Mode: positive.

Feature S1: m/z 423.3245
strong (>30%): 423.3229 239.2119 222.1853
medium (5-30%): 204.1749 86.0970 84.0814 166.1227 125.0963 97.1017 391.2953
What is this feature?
Fragments with one fitting formula: 166.1227 C10H16NO+, 125.0963 C8H13O+, 97.1017 C7H13+, 86.0970 C5H12N+, 84.0814 C5H10N+. Possible markers: 86.0970 (leucine or isoleucine immonium), 84.0814 (lysine or pipecolate immonium). It comes off at 7.0 min.

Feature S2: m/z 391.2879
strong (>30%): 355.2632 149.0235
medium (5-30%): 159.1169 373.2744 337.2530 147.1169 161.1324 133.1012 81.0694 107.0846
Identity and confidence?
Fragments with one fitting formula: 161.1324 C12H17+, 159.1169 C12H15+, 147.1169 C11H15+, 133.1012 C10H13+, 81.0694 C6H9+. It comes off at 6.7 min.

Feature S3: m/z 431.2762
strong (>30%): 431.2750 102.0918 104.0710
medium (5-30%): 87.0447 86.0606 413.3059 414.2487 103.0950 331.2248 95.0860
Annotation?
Composition C24H40NaO5+; not identified further. A better scan would help confirm this. It comes off at 6.6 min.

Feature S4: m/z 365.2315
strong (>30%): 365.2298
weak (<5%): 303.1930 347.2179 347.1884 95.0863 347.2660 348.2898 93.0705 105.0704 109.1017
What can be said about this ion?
Fragments with one fitting formula: 109.1017 C8H13+, 105.0704 C8H9+, 95.0863 C7H11+, 93.0705 C7H9+. It comes off at 6.9 min.

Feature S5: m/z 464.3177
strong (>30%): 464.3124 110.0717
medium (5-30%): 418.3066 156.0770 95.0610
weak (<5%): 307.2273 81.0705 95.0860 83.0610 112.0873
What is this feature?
Fragments with one fitting formula: 156.0770 C6H10N3O2+, 112.0873 C5H10N3+, 110.0717 C5H8N3+, 95.0860 C7H11+, 95.0610 C5H7N2+, 83.0610 C4H7N2+, 81.0705 C6H9+. Possible markers: 110.0717 (histidine immonium). It comes off at 6.4 min.

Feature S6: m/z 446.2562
strong (>30%): 136.0620 216.1054 [C10H18NO2S+] 118.0865 [C5H12NO2+] 446.2612 [precursor] 228.1055 [C11H18NO2S+] 314.1421 [C15H24NO4S+] 428.2468 [C22H38NO5S+] 307.2272 [C19H31O3+] 429.2680 366.2337
Best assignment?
Likely formula C22H39NO6S ([M+H]+, ion C22H40NO6S+). A better scan would help confirm this. (p = 0.79). It comes off at 7.0 min.

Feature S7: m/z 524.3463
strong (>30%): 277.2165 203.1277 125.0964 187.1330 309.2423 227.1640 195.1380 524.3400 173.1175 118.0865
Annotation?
Fragments with one fitting formula: 173.1175 C9H17O3+, 125.0964 C8H13O+, 118.0865 C5H12NO2+. It comes off at 6.8 min.

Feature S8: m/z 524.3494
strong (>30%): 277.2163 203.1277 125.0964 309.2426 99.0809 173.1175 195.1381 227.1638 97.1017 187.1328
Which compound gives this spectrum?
Ranked ion formulas (unconfirmed): C29H51NO5P+, score 0.28. Fragments with one fitting formula: 173.1175 C9H17O3+, 125.0964 C8H13O+, 99.0809 C6H11O+, 97.1017 C7H13+. It comes off at 6.8 min.

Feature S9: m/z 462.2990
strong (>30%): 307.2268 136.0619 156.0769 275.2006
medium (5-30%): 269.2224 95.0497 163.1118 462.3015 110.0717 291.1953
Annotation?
Fragments with one fitting formula: 163.1118 C11H15O+, 156.0769 C6H10N3O2+, 136.0619 C5H6N5+, 110.0717 C5H8N3+, 95.0497 C6H7O+. Possible markers: 136.0619 (protonated adenine). It comes off at 6.8 min.

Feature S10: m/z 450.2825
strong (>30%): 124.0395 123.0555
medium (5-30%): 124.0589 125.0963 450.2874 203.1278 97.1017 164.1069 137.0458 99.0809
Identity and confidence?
Fragments with one fitting formula: 137.0458 C5H5N4O+, 125.0963 C8H13O+, 124.0395 C6H6NO2+, 123.0555 C6H7N2O+, 99.0809 C6H11O+, 97.1017 C7H13+. It comes off at 6.7 min.

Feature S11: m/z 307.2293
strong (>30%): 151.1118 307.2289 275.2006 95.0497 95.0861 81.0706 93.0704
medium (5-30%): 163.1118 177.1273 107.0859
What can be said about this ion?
Fragments with one fitting formula: 107.0859 C8H11+, 95.0861 C7H11+, 95.0497 C6H7O+, 93.0704 C7H9+, 81.0706 C6H9+. It comes off at 6.8 min.

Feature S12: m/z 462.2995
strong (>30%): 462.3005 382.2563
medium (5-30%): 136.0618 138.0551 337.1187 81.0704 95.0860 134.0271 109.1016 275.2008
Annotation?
Fragments with one fitting formula: 138.0551 C7H8NO2+, 136.0618 C5H6N5+, 109.1016 C8H13+, 95.0860 C7H11+, 81.0704 C6H9+. Possible markers: 136.0618 (protonated adenine). It comes off at 6.6 min.

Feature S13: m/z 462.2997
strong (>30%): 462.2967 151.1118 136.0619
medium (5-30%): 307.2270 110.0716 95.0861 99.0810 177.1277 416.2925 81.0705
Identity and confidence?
Fragments with one fitting formula: 151.1118 C10H15O+, 136.0619 C5H6N5+, 110.0716 C5H8N3+, 99.0810 C6H11O+, 95.0861 C7H11+, 81.0705 C6H9+. Possible markers: 136.0619 (protonated adenine). It comes off at 6.7 min.

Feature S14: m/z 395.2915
strong (>30%): 377.2793 [C22H37N2O3+] 395.2889 [precursor] 359.2692 [C22H35N2O2+] 87.0923 [C4H11N2+] 330.2429 [C21H32NO2+] 333.2402
medium (5-30%): 333.2029 377.2326 88.0763 [C4H10NO+] 81.0705 [C6H9+]
What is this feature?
Likely formula C22H38N2O4 ([M+H]+, ion C22H39N2O4+). (p = 0.78). It comes off at 6.7 min.

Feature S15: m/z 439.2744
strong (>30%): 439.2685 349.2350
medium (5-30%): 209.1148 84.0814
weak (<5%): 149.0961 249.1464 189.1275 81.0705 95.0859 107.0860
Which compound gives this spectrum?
Fragments with one fitting formula: 149.0961 C10H13O+, 95.0859 C7H11+, 84.0814 C5H10N+, 81.0705 C6H9+. It comes off at 7.1 min.

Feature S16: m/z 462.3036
strong (>30%): 307.2269 [C19H31O3+] 151.1119 [C10H15O+] 193.1225 [C12H17O2+]
medium (5-30%): 156.0769 275.2007 [C18H27O2+] 291.1954 [C18H27O3+] 99.0810 [C6H11O+] 177.1275 [C12H17O+] 136.0619 110.0717
What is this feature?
Tentative composition C27H44NO3S+. This ion alone may not settle the call. (p = 0.64). It comes off at 6.9 min.

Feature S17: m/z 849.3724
strong (>30%): 177.0547 [C10H9O3+] 147.0441 [C9H7O2+] 439.1864 [C24H27N2O6+] 351.0863 [C20H15O6+] 325.1072 [C19H17O5+]
medium (5-30%): 673.3234 [C37H45N4O8+] 308.0677 [C16H10N3O4+] 145.0285 [C9H5O2+] 422.1599 [C24H24NO6+] 703.3333 [C38H47N4O9+]
What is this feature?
Likely formula C47H52N4O11 ([M+H]+, ion C47H53N4O11+). (p = 0.84). It comes off at 6.5 min.

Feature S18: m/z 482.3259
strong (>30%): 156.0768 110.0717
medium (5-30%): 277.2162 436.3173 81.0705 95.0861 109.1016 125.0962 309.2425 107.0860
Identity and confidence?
Fragments with one fitting formula: 156.0768 C6H10N3O2+, 125.0962 C8H13O+, 110.0717 C5H8N3+, 109.1016 C8H13+, 107.0860 C8H11+, 95.0861 C7H11+, 81.0705 C6H9+. Possible markers: 110.0717 (histidine immonium). It comes off at 6.2 min.

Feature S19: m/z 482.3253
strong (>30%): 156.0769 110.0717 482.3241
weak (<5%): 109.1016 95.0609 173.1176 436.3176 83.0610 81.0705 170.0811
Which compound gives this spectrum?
Fragments with one fitting formula: 156.0769 C6H10N3O2+, 110.0717 C5H8N3+. Possible markers: 110.0717 (histidine immonium). It comes off at 6.1 min.

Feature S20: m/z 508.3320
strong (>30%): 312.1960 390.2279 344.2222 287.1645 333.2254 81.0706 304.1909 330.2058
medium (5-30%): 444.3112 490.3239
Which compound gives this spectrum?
Fragments with one fitting formula: 81.0706 C6H9+. It comes off at 7.0 min.

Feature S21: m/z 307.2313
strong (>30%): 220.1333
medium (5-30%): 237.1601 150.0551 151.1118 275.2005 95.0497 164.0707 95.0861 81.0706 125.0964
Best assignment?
Fragments with one fitting formula: 95.0861 C7H11+, 95.0497 C6H7O+, 81.0706 C6H9+. It comes off at 6.4 min.

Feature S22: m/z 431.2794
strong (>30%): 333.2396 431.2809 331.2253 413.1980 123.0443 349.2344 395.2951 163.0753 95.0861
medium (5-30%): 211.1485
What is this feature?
Tentative composition C26H39O5+. It comes off at 7.0 min.

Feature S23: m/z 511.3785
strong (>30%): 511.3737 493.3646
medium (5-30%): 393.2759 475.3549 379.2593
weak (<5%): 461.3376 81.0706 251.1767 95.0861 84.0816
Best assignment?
Fragments with one fitting formula: 95.0861 C7H11+, 81.0706 C6H9+. It comes off at 7.0 min.

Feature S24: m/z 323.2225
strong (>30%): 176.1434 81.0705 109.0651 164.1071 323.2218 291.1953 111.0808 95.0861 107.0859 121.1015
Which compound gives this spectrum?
Fragments with one fitting formula: 121.1015 C9H13+, 111.0808 C7H11O+, 109.0651 C7H9O+, 107.0859 C8H11+, 95.0861 C7H11+, 81.0705 C6H9+. It comes off at 6.2 min.

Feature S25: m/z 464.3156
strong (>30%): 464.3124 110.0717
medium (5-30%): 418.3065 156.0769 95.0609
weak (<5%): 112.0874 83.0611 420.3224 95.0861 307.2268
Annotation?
Fragments with one fitting formula: 156.0769 C6H10N3O2+, 110.0717 C5H8N3+, 95.0861 C7H11+, 95.0609 C5H7N2+, 83.0611 C4H7N2+. Possible markers: 110.0717 (histidine immonium). It comes off at 6.4 min.

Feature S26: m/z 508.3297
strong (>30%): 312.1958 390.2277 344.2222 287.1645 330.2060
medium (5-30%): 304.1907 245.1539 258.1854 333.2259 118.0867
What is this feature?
Fragments with one fitting formula: 118.0867 C5H12NO2+. It comes off at 6.9 min.

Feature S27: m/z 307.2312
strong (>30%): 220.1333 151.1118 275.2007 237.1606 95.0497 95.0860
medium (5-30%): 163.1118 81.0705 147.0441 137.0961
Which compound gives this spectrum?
Fragments with one fitting formula: 95.0860 C7H11+, 95.0497 C6H7O+, 81.0705 C6H9+. It comes off at 6.5 min.

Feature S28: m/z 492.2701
strong (>30%): 333.1808 [C18H25N2O4+]
medium (5-30%): 287.1752 [C17H23N2O2+] 174.0914 [C11H12NO+] 289.1545 [C16H21N2O3+] 243.1492 [C15H19N2O+] 86.0970 [C5H12N+] 158.1175 [C8H16NO2+] 169.1335 [C9H17N2O+] 492.2690 [precursor] 259.1804 [C16H23N2O+]
What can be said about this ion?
Tentative composition C25H38N3O7+. (p = 0.52). It comes off at 6.9 min.

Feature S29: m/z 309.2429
strong (>30%): 277.2163 [C18H29O2+] 291.1956 93.0703 [C7H9+] 151.1118 [C10H15O+] 81.0705 [C6H9+] 107.0859 [C8H11+] 99.0809 [C6H11O+] 95.0860 [C7H11+] 121.1014 [C9H13+] 109.1016 [C8H13+]
What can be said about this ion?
Composition C19H33O3+; not identified further. Likely class: Fatty Acyls. A better scan would help confirm this. (p = 0.96). It comes off at 7.0 min.

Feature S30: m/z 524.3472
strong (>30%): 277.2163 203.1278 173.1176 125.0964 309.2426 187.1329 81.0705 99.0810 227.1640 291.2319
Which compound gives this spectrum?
Fragments with one fitting formula: 173.1176 C9H17O3+, 125.0964 C8H13O+, 99.0810 C6H11O+, 81.0705 C6H9+. It comes off at 6.9 min.

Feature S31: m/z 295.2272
strong (>30%): 277.2162 [C18H29O2+] 295.2265 [precursor] 93.0705 [C7H9+] 81.0705 [C6H9+]
medium (5-30%): 151.1118 [C10H15O+] 95.0861 [C7H11+] 99.0810 [C6H11O+] 121.1015 [C9H13+] 107.0860 [C8H11+] 109.1015 [C8H13+]
What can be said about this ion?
Likely formula C18H30O3 ([M+H]+, ion C18H31O3+). Likely class: Fatty Acyls. (p = 0.95). It comes off at 6.8 min.

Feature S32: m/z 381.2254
strong (>30%): 381.2227 [precursor]
medium (5-30%): 249.1826 [C14H26NaO2+] 363.3006 346.2743 155.0680 [C6H12NaO3+] 363.2142 [C19H32NaO5+]
weak (<5%): 364.2839 81.0705 [C6H9+] 317.2477 95.0859 [C7H11+]
What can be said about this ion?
Tentative composition C19H34NaO6+. (p = 0.74). It comes off at 7.0 min.

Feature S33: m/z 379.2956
strong (>30%): 379.2947 [precursor] 361.2849 [C22H37N2O2+] 344.2584 [C22H34NO2+]
medium (5-30%): 245.1900 [C17H25O+] 362.2688 [C22H36NO3+] 273.1848 290.2115 [C18H28NO2+] 147.0829 255.1743 175.0755 [C11H11O2+]
Identity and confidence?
Likely formula C22H38N2O3 ([M+H]+, ion C22H39N2O3+). (p = 0.90). It comes off at 6.8 min.

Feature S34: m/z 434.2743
strong (>30%): 277.2163 [C18H29O2+] 291.2320 [C19H31O2+] 147.1169 [C11H15+] 165.1275 [C11H17O+] 121.1015 [C9H13+] 248.1647 93.0704 [C7H9+] 81.0705 [C6H9+]
medium (5-30%): 95.0861 [C7H11+] 259.2058 [C18H27O+]
What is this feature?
Likely formula C21H36O8 ([M+NH4]+, ion C21H40NO8+). A better scan would help confirm this. (p = 0.75). It comes off at 7.0 min.

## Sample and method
Organism: Mus musculus
MS platform: Q Exactive
Preparation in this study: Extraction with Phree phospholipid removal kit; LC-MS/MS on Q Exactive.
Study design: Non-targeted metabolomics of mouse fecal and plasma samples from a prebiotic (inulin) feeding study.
Treatment: inulin prebiotic
Material: feces
Extract: Phree phospholipid removal kit
Study: Plasma and Fecal Samples
Keywords: metabolomics, plasma
Repository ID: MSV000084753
